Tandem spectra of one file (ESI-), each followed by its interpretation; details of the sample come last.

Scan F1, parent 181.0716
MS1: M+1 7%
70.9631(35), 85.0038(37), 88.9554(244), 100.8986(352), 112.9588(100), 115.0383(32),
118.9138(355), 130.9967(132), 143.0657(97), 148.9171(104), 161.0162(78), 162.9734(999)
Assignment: Tentative composition C6H13O6-. Some main peaks are unassigned, so the spectrum may be mixed. RT = 4465 s Energy setting: 35.

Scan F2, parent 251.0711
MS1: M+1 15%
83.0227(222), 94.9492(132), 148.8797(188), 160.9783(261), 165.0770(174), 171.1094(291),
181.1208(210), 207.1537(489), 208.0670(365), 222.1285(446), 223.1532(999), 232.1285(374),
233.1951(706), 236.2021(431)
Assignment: Tentative composition C16H11O3-. This scan alone may not settle the call. RT = 4625 s Energy setting: 35.

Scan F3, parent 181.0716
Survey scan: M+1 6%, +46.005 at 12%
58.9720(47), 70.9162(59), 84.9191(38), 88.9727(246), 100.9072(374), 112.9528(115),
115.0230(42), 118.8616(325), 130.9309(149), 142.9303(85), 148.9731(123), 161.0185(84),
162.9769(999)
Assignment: Tentative composition C6H13O6-. Some main peaks are unassigned, so the spectrum may be mixed. RT = 4563 s Energy setting: 35.

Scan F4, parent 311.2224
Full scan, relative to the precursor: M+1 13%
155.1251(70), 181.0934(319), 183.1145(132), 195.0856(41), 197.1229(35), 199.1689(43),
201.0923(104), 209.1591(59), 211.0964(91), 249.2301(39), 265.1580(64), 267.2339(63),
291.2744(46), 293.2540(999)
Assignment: Tentative composition C18H31O4-. Some main peaks are unassigned, so the spectrum may be mixed. RT = 4480 s Energy setting: 35.

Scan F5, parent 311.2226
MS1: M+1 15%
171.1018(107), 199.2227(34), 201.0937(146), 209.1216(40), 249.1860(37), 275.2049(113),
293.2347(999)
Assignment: Tentative composition C18H31O4-. Some main peaks are unassigned, so the spectrum may be mixed. RT = 4617 s Energy setting: 35.

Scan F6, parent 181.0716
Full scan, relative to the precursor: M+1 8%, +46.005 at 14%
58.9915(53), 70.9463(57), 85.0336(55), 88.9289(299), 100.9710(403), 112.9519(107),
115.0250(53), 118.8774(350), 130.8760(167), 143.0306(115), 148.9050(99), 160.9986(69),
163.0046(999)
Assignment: Tentative composition C6H13O6-. This scan alone may not settle the call. Some main peaks are unassigned, so the spectrum may be mixed. RT = 4650 s Energy setting: 35.

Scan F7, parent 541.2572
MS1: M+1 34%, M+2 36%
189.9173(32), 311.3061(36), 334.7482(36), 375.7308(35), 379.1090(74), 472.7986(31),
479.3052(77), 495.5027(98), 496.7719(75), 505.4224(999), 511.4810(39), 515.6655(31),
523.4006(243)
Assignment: Tentative composition C28H42ClO8-. This ion alone may not settle the call. Some main peaks are unassigned, so the spectrum may be mixed. RT = 4617 s Energy setting: 35.

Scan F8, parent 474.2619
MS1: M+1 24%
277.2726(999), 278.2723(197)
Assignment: The ion is C23H41NO7P-. This scan alone may not settle the call. RT = 4499 s Energy setting: 35.

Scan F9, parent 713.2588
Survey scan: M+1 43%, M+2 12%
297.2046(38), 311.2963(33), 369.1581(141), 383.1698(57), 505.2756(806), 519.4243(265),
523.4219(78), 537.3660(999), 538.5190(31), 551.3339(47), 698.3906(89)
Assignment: The ion is C40H41O12-. This scan alone may not settle the call. Some main peaks are unassigned, so the spectrum may be mixed. RT = 4576 s Energy setting: 35.

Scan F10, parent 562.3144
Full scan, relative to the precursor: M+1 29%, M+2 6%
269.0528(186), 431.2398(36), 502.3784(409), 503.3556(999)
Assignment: Tentative composition C27H49NO9P-. This scan alone may not settle the call. Some main peaks are unassigned, so the spectrum may be mixed. RT = 4684 s Energy setting: 35.

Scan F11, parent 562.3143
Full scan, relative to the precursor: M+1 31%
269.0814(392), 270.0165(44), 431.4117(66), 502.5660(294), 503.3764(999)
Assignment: Tentative composition C27H49NO9P-. This scan alone may not settle the call. Some main peaks are unassigned, so the spectrum may be mixed. RT = 4609 s Energy setting: 35.

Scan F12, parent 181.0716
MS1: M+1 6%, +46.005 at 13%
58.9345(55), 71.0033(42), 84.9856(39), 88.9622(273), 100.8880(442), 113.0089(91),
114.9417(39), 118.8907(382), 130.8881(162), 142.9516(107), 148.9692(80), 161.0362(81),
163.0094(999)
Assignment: Tentative composition C6H13O6-. Some main peaks are unassigned, so the spectrum may be mixed. RT = 4684 s Energy setting: 35.

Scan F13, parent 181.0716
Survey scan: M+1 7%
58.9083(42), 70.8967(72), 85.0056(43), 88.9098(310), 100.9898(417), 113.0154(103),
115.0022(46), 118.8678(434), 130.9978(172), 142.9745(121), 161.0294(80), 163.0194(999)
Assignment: Tentative composition C6H13O6-. Some main peaks are unassigned, so the spectrum may be mixed. RT = 4503 s Energy setting: 35.

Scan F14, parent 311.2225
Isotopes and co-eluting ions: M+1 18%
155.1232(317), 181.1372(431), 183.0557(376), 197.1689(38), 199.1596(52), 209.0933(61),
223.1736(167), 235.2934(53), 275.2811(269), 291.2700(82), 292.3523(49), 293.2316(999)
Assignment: Tentative composition C18H31O4-. Some main peaks are unassigned, so the spectrum may be mixed. RT = 4458 s Energy setting: 35.

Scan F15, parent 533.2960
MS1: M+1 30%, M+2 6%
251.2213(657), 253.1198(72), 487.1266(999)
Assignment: The ion is C26H45O11-. This scan alone may not settle the call. Some main peaks are unassigned, so the spectrum may be mixed. RT = 4638 s Energy setting: 35.

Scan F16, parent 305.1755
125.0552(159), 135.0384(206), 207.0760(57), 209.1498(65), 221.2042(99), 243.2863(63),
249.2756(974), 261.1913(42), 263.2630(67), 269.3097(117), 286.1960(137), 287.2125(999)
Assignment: The ion is C18H25O4-. This scan alone may not settle the call. Some main peaks are unassigned, so the spectrum may be mixed. RT = 4439 s Energy setting: 35.

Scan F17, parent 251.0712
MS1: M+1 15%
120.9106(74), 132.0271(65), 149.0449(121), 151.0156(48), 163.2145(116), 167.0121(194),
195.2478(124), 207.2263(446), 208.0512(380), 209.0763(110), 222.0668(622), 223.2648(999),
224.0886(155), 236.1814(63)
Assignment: The ion is C16H11O3-. This scan alone may not settle the call. RT = 4499 s Energy setting: 35.

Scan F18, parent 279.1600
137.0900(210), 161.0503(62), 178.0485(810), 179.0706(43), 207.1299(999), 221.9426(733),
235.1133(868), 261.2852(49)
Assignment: Tentative composition C16H23O4-. This scan alone may not settle the call. Some main peaks are unassigned, so the spectrum may be mixed. RT = 4604 s Energy setting: 35.

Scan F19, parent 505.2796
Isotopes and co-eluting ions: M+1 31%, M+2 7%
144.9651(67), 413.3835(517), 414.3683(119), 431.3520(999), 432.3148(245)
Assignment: The ion is C28H41O8-. This scan alone may not settle the call. Some main peaks are unassigned, so the spectrum may be mixed. RT = 4613 s Energy setting: 35.

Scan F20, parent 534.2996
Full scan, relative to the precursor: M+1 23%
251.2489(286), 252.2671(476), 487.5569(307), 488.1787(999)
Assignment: The ion is C26H45O11-. What was isolated is the M+1 isotope of that ion. RT = 4634 s Energy setting: 35.

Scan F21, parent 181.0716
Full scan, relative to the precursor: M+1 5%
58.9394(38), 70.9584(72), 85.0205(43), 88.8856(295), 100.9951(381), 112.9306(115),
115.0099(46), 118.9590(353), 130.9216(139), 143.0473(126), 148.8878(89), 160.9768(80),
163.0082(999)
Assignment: Tentative composition C6H13O6-. Some main peaks are unassigned, so the spectrum may be mixed. RT = 4624 s Energy setting: 35.

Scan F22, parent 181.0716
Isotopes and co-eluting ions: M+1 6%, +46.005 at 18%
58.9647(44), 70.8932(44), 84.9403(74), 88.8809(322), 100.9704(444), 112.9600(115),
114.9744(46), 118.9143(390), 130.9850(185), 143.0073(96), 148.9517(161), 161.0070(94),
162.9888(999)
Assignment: Tentative composition C6H13O6-. Some main peaks are unassigned, so the spectrum may be mixed. RT = 4435 s Energy setting: 35.

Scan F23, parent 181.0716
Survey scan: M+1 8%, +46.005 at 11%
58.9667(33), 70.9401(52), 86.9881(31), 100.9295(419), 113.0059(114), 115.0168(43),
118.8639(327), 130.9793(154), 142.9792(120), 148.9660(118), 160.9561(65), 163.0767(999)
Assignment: Tentative composition C6H13O6-. Some main peaks are unassigned, so the spectrum may be mixed. RT = 4529 s Energy setting: 35.

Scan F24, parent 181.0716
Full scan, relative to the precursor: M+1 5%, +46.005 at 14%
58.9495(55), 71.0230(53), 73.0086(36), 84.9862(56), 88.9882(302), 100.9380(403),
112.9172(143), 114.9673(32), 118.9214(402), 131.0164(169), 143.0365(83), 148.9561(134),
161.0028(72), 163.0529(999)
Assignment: Tentative composition C6H13O6-. Some main peaks are unassigned, so the spectrum may be mixed. RT = 4590 s Energy setting: 35.

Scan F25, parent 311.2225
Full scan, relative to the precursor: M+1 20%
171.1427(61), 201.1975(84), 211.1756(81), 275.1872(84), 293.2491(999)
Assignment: Tentative composition C18H31O4-. Some main peaks are unassigned, so the spectrum may be mixed. RT = 4535 s Energy setting: 35.

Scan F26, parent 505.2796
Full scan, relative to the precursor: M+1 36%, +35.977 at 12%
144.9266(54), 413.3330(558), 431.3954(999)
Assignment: The ion is C28H41O8-. This scan alone may not settle the call. Some main peaks are unassigned, so the spectrum may be mixed. RT = 4659 s Energy setting: 35.

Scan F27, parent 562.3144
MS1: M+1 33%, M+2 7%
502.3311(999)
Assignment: Tentative composition C27H49NO9P-. This scan alone may not settle the call. RT = 4679 s Energy setting: 35.

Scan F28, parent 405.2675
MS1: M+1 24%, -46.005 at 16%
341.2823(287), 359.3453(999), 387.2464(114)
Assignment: Tentative composition C21H41O5S-. This scan alone may not settle the call. Some main peaks are unassigned, so the spectrum may be mixed. RT = 4459 s Energy setting: 35.

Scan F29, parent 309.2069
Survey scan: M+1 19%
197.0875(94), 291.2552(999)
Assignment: Tentative composition C18H29O4-. Some main peaks are unassigned, so the spectrum may be mixed. RT = 4548 s Energy setting: 35.

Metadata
Listed for the study as a whole: Petroselinum crispum, blank sample
Acquired on: LTQ-FT (Thermo Fisher Scientific)
This injection: organism: Petroselinum crispum; tissue: shoot; treatment: cultivation shelf grown; cultivar: Paramount
Study: LC-MS analysis of parsley
Accession: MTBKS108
